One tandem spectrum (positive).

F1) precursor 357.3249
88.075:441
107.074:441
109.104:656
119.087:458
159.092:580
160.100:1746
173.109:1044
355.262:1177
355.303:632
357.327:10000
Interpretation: Ion formula probably C24H41N2+. This scan alone may not settle the call. Retention time: 7.7 min.

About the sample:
Organism: Homo sapiens
Acquired on: maXis
Study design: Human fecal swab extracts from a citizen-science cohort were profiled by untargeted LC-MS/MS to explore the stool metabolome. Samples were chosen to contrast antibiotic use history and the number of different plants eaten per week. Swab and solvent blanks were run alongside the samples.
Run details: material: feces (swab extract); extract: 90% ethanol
Data set: AMG 500 09202016
Tags: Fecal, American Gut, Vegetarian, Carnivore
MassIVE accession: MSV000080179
